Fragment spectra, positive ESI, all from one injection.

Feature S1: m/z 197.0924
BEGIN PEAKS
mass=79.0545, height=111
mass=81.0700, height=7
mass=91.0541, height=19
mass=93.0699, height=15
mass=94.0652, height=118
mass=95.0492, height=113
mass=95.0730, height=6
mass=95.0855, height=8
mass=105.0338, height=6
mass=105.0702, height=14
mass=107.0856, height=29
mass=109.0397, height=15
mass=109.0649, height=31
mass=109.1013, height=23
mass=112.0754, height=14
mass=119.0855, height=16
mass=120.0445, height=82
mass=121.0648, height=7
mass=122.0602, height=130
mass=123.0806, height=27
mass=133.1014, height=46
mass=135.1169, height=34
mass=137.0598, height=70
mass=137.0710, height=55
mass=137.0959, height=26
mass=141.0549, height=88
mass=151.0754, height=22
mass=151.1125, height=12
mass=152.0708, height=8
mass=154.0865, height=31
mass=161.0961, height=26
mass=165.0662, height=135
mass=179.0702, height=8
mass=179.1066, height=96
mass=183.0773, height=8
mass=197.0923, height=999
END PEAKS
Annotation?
Fragments with one fitting formula: 154.0865 C8H12NO2+, 152.0708 C8H10NO2+, 141.0549 C7H9O3+, 137.0710 C7H9N2O+, 133.1014 C10H13+, 123.0806 C8H11O+, 122.0602 C7H8NO+, 121.0648 C8H9O+, 119.0855 C9H11+, 112.0754 C6H10NO+, 109.1013 C8H13+, 109.0649 C7H9O+, 109.0397 C5H5N2O+, 107.0856 C8H11+, 105.0702 C8H9+, 95.0855 C7H11+, 95.0492 C6H7O+, 94.0652 C6H8N+, 93.0699 C7H9+, 91.0541 C7H7+, 81.0700 C6H9+, 79.0545 C6H7+. No confident formula. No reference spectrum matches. It comes off at 2.4 min.

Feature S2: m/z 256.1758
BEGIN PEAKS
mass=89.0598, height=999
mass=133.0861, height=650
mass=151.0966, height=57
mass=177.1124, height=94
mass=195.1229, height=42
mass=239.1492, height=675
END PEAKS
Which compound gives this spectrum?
Fragments with one fitting formula: 151.0966 C6H15O4+. No confident formula. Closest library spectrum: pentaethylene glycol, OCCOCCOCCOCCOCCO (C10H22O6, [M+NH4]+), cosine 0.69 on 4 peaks; too weak to name it. It comes off at 2.4 min.

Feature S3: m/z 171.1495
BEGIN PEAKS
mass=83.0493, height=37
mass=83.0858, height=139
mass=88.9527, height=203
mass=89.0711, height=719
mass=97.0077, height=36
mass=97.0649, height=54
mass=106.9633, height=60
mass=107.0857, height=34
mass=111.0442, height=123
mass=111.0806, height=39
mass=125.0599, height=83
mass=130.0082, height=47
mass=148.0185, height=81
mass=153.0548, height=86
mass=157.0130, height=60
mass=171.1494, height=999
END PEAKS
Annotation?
Fragments with one fitting formula: 111.0806 C7H11O+, 97.0649 C6H9O+, 89.0711 C3H9N2O+, 83.0858 C6H11+, 83.0493 C5H7O+. No confident formula. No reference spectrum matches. It comes off at 2.4 min.

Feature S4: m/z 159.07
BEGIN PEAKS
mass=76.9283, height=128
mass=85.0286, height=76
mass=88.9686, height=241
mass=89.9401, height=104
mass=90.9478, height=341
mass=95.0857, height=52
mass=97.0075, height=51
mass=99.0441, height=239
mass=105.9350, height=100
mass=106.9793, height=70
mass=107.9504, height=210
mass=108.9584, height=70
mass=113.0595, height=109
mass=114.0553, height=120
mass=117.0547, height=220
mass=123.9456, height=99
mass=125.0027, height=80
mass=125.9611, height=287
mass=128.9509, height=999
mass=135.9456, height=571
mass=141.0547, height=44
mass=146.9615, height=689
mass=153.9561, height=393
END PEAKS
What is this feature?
Likely inorganic or metal-containing ion. This scan alone may not settle the call. It comes off at 2.4 min.

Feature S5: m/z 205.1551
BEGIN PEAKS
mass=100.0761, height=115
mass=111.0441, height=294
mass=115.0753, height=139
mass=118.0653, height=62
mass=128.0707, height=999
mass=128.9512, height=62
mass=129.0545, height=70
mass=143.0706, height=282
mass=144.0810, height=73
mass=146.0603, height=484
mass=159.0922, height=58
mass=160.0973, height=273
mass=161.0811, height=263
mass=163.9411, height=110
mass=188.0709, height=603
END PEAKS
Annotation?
Fragments with one fitting formula: 160.0973 C7H14NO3+, 115.0753 C6H11O2+, 100.0761 C5H10NO+. No confident formula. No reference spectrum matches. It comes off at 2.5 min.

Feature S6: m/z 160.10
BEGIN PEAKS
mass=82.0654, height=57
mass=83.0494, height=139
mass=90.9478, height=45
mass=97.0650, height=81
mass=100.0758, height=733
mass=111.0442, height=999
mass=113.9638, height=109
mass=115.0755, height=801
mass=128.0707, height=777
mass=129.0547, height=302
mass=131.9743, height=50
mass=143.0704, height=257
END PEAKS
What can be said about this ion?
No confident formula. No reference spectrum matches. It comes off at 2.5 min.

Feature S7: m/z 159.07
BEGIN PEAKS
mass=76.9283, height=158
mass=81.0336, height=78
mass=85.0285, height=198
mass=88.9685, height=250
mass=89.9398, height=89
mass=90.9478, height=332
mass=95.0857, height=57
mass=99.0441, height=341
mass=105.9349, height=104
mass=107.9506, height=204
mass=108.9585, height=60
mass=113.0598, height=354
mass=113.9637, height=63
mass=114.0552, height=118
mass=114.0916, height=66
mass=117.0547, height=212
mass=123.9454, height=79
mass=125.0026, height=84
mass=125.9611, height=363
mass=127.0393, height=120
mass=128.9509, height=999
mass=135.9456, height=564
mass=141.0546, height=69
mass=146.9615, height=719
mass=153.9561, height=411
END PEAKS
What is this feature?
Likely inorganic or metal-containing ion. This scan alone may not settle the call. It comes off at 2.5 min.

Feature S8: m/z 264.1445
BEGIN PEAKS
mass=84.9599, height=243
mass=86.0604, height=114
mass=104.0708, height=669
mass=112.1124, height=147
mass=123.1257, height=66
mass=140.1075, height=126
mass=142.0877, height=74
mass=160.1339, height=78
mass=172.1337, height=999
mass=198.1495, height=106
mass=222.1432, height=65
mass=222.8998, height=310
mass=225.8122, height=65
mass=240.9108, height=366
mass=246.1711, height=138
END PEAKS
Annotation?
Fragments with one fitting formula: 172.1337 C9H18NO2+, 160.1339 C8H18NO2+, 140.1075 C8H14NO+, 112.1124 C7H14N+, 104.0708 C4H10NO2+, 86.0604 C4H8NO+. No confident formula. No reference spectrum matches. It comes off at 2.5 min.

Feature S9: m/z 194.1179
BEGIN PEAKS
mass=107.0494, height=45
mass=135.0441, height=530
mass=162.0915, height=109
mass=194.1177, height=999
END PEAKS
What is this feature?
Fragments with one fitting formula: 107.0494 C7H7O+. No confident formula. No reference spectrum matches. It comes off at 2.6 min.

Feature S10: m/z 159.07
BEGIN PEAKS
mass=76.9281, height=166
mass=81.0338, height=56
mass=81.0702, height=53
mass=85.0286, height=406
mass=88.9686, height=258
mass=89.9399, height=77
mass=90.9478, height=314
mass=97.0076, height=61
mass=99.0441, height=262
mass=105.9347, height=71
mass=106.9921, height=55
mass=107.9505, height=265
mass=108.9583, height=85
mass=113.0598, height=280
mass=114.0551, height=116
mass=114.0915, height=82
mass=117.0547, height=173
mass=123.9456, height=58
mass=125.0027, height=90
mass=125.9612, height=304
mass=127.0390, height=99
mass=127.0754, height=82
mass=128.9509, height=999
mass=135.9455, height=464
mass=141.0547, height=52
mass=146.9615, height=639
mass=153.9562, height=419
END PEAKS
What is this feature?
Likely inorganic or metal-containing ion. This scan alone may not settle the call. It comes off at 2.6 min.

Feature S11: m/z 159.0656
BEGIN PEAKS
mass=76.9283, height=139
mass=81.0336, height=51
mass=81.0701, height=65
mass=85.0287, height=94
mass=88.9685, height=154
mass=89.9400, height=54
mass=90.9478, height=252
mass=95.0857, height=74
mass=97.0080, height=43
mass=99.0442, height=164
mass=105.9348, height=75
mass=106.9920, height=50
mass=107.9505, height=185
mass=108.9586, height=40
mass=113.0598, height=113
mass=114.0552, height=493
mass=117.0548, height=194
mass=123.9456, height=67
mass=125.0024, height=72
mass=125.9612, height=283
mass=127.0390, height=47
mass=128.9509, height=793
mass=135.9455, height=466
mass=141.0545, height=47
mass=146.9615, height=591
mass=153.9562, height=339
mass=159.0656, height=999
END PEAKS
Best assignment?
Likely inorganic or metal-containing ion. It comes off at 2.7 min.

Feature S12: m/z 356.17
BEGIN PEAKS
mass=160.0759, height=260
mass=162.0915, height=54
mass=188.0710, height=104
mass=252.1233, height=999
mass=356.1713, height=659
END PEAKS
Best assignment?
No confident formula. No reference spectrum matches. It comes off at 2.8 min.

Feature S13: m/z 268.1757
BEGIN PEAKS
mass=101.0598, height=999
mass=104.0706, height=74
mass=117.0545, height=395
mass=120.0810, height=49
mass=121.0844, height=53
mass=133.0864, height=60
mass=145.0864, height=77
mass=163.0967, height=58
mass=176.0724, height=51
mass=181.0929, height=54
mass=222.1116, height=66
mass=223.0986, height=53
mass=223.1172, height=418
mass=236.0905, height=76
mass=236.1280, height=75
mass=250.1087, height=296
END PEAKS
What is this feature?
Fragments with one fitting formula: 163.0967 C7H15O4+, 133.0864 C6H13O3+, 104.0706 C4H10NO2+. No confident formula. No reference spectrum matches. It comes off at 2.8 min.

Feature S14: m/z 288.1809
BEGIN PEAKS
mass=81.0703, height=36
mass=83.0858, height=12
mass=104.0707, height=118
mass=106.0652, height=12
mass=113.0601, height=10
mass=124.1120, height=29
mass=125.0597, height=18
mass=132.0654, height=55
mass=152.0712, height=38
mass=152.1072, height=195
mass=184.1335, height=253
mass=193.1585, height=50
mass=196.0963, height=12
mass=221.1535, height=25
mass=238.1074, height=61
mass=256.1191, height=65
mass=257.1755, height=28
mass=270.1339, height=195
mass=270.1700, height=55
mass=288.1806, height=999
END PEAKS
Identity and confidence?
Fragments with one fitting formula: 152.1072 C9H14NO+, 132.0654 C5H10NO3+, 125.0597 C7H9O2+, 124.1120 C8H14N+, 104.0707 C4H10NO2+, 81.0703 C6H9+. No confident formula. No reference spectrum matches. It comes off at 2.9 min.

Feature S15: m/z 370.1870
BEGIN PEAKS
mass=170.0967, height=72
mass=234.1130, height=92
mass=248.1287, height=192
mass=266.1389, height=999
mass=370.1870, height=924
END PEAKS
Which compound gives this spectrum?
Fragments with one fitting formula: 170.0967 C12H12N+. No confident formula. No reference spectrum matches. It comes off at 2.9 min.

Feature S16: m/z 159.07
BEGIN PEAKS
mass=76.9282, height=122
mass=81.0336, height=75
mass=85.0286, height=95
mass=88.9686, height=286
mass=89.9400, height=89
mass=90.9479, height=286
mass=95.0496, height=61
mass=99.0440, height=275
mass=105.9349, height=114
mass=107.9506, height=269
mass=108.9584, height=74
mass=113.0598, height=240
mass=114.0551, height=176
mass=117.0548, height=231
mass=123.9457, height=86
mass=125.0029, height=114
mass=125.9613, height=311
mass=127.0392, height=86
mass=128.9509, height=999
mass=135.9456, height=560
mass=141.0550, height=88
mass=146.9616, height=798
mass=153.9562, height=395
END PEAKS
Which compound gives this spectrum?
Likely inorganic or metal-containing ion. This scan alone may not settle the call. It comes off at 3.0 min.

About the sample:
Source given for the study: environmental samples
Instrument: Q Exactive
Study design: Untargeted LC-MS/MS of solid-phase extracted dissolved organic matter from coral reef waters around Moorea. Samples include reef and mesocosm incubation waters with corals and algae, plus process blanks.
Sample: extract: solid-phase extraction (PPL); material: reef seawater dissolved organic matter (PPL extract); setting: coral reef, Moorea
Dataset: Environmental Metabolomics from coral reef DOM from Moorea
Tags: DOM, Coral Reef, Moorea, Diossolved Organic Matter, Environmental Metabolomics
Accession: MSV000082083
